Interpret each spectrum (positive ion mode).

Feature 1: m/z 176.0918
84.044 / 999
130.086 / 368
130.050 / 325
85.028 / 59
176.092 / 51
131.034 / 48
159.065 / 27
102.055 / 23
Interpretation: Likely Poly(gamma-ethyl L-glutamate), CCOC(=O)CCC(N)C(=O)O (C7H13NO4, [M+H]+). Likely class: Carboxylic acids and derivatives. Confidence 0.77. RT 2.0 min.
Chance of each structure for C7H13NO4 [M+H]+: 0.77 Poly(gamma-ethyl L-glutamate), CCOC(=O)CCC(N)C(=O)O; 0.23 something else

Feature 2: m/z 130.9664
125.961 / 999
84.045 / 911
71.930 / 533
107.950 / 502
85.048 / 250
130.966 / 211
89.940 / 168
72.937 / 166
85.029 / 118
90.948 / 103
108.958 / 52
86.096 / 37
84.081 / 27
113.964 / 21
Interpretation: Probably not a sample metabolite as such: iron adduct ion, FeC2H5NO2+. Confidence 0.97. RT 1.9 min.

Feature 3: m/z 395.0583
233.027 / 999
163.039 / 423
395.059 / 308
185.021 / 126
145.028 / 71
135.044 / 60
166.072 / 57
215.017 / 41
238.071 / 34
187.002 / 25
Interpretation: Tentatively 2-O-caffeoylglucaric acid, O=C(C=Cc1ccc(O)c(O)c1)OC(C(=O)O)C(O)C(O)C(O)C(=O)O (C15H16O11, [M+Na]+). Likely class: Organooxygen compounds. Confidence 0.60. RT 2.2 min.
Chance of each structure for C15H16O11 [M+Na]+: 0.60 2-O-caffeoylglucaric acid, O=C(C=Cc1ccc(O)c(O)c1)OC(C(=O)O)C(O)C(O)C(O)C(=O)O; 0.04 O=C(C=Cc1ccc(O)c(O)c1)OC(=O)C(O)C(O)C(O)C(O)C(=O)O; 0.36 something else

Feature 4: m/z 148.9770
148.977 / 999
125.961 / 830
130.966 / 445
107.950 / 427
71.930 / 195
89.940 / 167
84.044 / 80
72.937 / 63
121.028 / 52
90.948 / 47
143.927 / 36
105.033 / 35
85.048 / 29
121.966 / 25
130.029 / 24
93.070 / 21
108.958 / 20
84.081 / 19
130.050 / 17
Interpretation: Probably not a sample metabolite as such: iron adduct ion, FeC2H7NO3+. Confidence 0.97. RT 2.1 min.

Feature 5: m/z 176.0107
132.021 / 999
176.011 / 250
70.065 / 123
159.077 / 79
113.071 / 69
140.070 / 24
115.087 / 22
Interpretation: Tentative composition C7H7KNO2+. This ion alone may not settle the call. Confidence 0.81. RT 1.2 min.

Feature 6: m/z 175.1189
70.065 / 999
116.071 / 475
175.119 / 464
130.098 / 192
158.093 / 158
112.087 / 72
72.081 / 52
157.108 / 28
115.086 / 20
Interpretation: Peaks explained: 158.093 C6H12N3O2+, 130.098 C5H12N3O+, 116.071 C5H10NO2+, 70.065 C4H8N+. Likely Arginine, NC(N)=NCCCC(N)C(=O)O (C6H14N4O2, [M+H]+). Likely class: Carboxylic acids and derivatives. Confidence 0.84. RT 1.1 min.
Chance of each structure for C6H14N4O2 [M+H]+: 0.84 Arginine, NC(N)=NCCCC(N)C(=O)O; 0.16 something else

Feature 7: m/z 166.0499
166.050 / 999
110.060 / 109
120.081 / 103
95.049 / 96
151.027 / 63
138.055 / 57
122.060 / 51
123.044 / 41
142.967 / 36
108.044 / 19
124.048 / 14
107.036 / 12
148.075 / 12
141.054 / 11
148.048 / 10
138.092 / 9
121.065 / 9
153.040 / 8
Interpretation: Ion C8H8NO3+, likely [M+H]+ of C8H7NO3; structure open. Confidence 0.88. RT 2.1 min.
Chance of each structure for C8H7NO3 [M+H]+: 0.46 Coixol, COc1ccc2nc(O)oc2c1; 0.11 5-methoxy-3H-1,3-benzoxazol-2-one, COc1ccc2oc(=O)[nH]c2c1; 0.43 something else

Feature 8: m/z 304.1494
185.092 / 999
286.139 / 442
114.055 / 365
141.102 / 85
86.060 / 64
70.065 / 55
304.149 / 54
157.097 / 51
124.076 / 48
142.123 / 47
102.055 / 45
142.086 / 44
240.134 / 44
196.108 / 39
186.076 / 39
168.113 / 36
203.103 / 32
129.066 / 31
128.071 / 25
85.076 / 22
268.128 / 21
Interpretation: Likely Nicotianamine, NC(CCNC(CCN1CCC1C(=O)O)C(=O)O)C(=O)O (C12H21N3O6, [M+H]+). Likely class: Carboxylic acids and derivatives. Confidence 0.75. RT 1.1 min.
Chance of each structure for C12H21N3O6 [M+H]+: 0.75 Nicotianamine, NC(CCNC(CCN1CCC1C(=O)O)C(=O)O)C(=O)O; 0.25 something else

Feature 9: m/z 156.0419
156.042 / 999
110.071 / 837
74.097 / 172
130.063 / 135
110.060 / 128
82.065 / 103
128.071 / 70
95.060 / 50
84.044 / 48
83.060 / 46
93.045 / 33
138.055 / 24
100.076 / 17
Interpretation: Low-mass fragments fit 84.044 C4H6NO+. RT 1.1 min.

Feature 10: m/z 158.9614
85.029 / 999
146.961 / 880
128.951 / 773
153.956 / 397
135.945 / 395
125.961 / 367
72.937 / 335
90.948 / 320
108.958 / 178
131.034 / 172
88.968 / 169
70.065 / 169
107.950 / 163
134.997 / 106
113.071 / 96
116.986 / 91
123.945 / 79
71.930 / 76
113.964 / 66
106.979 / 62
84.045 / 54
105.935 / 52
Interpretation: Reads as inorganic or metal-containing ion. Confidence 0.80. RT 1.9 min.

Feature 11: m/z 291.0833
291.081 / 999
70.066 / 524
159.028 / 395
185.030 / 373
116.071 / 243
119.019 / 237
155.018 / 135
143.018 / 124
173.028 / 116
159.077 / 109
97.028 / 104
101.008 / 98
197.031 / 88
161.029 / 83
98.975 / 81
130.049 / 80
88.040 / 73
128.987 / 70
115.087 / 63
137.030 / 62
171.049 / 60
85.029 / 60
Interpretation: Low-mass fragments fit 130.049 C5H8NO3+, 116.071 C5H10NO2+, 115.087 C5H11N2O+, 97.028 C5H5O2+, 88.040 C3H6NO2+, 85.029 C4H5O2+, 70.066 C4H8N+. Commonly read as 70.066 (proline immonium), though other structures fit. RT 1.3 min.

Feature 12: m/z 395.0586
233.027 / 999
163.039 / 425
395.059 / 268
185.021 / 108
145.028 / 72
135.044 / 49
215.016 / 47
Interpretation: Fragments: 233.027 C6H10NaO8+, 215.016 C6H8NaO7+, 185.021 C9H6NaO3+, 163.039 C9H7O3+, 145.028 C9H5O2+, 135.044 C8H7O2+. Tentatively 2-O-caffeoylglucaric acid, O=C(C=Cc1ccc(O)c(O)c1)OC(C(=O)O)C(O)C(O)C(O)C(=O)O (C15H16O11, [M+Na]+). Likely class: Organooxygen compounds. Confidence 0.60. RT 1.6 min.
Chance of each structure for C15H16O11 [M+Na]+: 0.60 2-O-caffeoylglucaric acid, O=C(C=Cc1ccc(O)c(O)c1)OC(C(=O)O)C(O)C(O)C(O)C(=O)O; 0.04 O=C(C=Cc1ccc(O)c(O)c1)OC(=O)C(O)C(O)C(O)C(O)C(=O)O; 0.36 something else

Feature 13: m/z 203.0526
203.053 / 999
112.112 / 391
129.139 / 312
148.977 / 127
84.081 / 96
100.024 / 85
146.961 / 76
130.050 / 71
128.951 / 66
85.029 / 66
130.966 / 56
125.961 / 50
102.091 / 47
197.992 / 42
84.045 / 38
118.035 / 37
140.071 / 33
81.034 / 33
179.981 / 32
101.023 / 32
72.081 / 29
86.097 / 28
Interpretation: Low-mass fragments fit 130.050 C5H8NO3+, 84.045 C4H6NO+. RT 1.5 min.

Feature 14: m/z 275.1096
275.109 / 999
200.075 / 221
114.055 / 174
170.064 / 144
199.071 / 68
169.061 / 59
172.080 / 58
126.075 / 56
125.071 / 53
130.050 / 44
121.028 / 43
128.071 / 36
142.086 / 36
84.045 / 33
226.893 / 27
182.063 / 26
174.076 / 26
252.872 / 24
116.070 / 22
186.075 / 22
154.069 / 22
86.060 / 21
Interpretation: Tentative composition C10H20NaO7+. This ion alone may not settle the call. RT 1.6 min.

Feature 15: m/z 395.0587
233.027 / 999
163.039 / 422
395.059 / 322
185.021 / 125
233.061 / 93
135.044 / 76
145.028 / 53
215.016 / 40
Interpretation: Fragment formulas: 233.027 C6H10NaO8+, 163.039 C9H7O3+. Tentatively 2-O-caffeoylglucaric acid, O=C(C=Cc1ccc(O)c(O)c1)OC(C(=O)O)C(O)C(O)C(O)C(=O)O (C15H16O11, [M+Na]+). Likely class: Organooxygen compounds. Confidence 0.60. RT 2.0 min.
Chance of each structure for C15H16O11 [M+Na]+: 0.60 2-O-caffeoylglucaric acid, O=C(C=Cc1ccc(O)c(O)c1)OC(C(=O)O)C(O)C(O)C(O)C(=O)O; 0.04 O=C(C=Cc1ccc(O)c(O)c1)OC(=O)C(O)C(O)C(O)C(O)C(=O)O; 0.36 something else

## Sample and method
Source: Solanum lycopersicum
Instrument: Q Exactive
Method: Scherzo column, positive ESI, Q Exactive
Time: 1 days post planting
Extract: methanol-water (1:1)
Material: Seedling
Dataset: Tomato Endophyte Positive Mode
Keywords: Tomato, Endophyte
